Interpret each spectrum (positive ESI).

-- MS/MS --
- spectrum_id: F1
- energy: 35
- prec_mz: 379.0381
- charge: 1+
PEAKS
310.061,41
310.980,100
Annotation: Reads as inorganic or metal-containing ion. A better scan would help confirm this. Estimated probability 0.78. tR 1202 s.

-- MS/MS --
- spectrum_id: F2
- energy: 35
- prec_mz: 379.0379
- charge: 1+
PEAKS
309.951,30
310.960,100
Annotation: Reads as inorganic or metal-containing ion. A better scan would help confirm this. Estimated probability 0.78. tR 1199 s.

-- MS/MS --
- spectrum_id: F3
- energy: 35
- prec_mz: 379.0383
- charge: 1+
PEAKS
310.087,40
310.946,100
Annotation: Reads as inorganic or metal-containing ion. A better scan would help confirm this. Estimated probability 0.78. tR 1194 s.

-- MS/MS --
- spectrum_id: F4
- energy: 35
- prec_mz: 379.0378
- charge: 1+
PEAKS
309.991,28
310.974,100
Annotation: Reads as inorganic or metal-containing ion. A better scan would help confirm this. Estimated probability 0.78. tR 1221 s.

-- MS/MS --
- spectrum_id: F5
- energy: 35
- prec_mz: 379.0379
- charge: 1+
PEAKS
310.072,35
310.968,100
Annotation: Reads as inorganic or metal-containing ion. A better scan would help confirm this. Estimated probability 0.78. tR 1224 s.

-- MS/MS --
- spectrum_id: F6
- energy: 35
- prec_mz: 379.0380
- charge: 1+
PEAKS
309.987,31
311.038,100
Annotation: Reads as inorganic or metal-containing ion. A better scan would help confirm this. Estimated probability 0.78. tR 1205 s.

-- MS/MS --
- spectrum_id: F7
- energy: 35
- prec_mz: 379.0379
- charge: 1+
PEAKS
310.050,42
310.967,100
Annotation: Reads as inorganic or metal-containing ion. A better scan would help confirm this. Estimated probability 0.78. tR 1217 s.

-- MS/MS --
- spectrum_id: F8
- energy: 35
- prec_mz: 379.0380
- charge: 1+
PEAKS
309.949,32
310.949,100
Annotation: Reads as inorganic or metal-containing ion. A better scan would help confirm this. Estimated probability 0.78. tR 1201 s.

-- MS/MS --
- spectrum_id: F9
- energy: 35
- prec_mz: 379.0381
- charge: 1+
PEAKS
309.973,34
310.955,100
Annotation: Reads as inorganic or metal-containing ion. A better scan would help confirm this. Estimated probability 0.78. tR 1244 s.

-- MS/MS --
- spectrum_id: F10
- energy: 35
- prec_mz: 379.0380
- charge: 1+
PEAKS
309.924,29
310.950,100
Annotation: Reads as inorganic or metal-containing ion. A better scan would help confirm this. Estimated probability 0.78. tR 1215 s.

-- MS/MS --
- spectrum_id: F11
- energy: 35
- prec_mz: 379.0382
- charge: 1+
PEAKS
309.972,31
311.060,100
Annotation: Reads as inorganic or metal-containing ion. A better scan would help confirm this. Estimated probability 0.78. tR 1213 s.

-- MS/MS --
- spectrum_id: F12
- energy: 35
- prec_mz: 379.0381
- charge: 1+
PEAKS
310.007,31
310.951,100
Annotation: Reads as inorganic or metal-containing ion. A better scan would help confirm this. Estimated probability 0.78. tR 1197 s.

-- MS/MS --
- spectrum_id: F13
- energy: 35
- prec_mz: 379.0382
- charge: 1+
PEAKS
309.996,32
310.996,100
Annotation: Reads as inorganic or metal-containing ion. A better scan would help confirm this. Estimated probability 0.78. tR 1253 s.

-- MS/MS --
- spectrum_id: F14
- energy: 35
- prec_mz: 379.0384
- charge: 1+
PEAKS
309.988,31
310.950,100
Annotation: Reads as inorganic or metal-containing ion. A better scan would help confirm this. Estimated probability 0.78. tR 1246 s.

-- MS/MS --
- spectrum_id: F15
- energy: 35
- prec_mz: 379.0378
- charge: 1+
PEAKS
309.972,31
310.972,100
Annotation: Reads as inorganic or metal-containing ion. A better scan would help confirm this. Estimated probability 0.78. tR 1249 s.

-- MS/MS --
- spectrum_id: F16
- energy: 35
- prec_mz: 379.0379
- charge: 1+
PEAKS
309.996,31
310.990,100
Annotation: Reads as inorganic or metal-containing ion. A better scan would help confirm this. Estimated probability 0.78. tR 1226 s.

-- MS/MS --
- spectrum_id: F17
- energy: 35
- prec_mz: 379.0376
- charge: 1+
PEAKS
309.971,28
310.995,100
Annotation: Reads as inorganic or metal-containing ion. A better scan would help confirm this. Estimated probability 0.78. tR 1219 s.

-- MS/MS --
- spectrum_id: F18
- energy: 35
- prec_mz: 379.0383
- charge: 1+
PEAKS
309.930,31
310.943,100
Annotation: Reads as inorganic or metal-containing ion. A better scan would help confirm this. Estimated probability 0.78. tR 1209 s.

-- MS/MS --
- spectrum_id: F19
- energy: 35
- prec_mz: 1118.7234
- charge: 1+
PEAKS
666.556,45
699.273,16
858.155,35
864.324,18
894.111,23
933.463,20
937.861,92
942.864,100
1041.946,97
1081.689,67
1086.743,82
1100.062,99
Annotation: Best ion formula, uncertain: C60H96N9O11+. This ion alone may not settle the call. Much of the strong signal is not assigned to this ion. tR 1250 s.

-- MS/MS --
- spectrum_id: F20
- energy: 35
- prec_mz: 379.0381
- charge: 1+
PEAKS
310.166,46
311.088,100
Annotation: Reads as inorganic or metal-containing ion. A better scan would help confirm this. Estimated probability 0.78. tR 1206 s.

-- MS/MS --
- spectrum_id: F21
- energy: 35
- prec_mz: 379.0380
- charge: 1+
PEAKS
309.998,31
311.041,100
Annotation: Reads as inorganic or metal-containing ion. A better scan would help confirm this. Estimated probability 0.78. tR 1251 s.

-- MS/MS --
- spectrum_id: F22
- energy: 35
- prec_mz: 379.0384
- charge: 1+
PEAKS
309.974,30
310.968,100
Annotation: Reads as inorganic or metal-containing ion. A better scan would help confirm this. Estimated probability 0.78. tR 1211 s.

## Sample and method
Study organism: Brassica oleracea var. capitata
Acquired on: LTQ-FT (Thermo Fisher Scientific)
Sample metadata: organism: Brassica oleracea var. capitata; cultivar: Hatukoi; tissue: leaf
Dataset: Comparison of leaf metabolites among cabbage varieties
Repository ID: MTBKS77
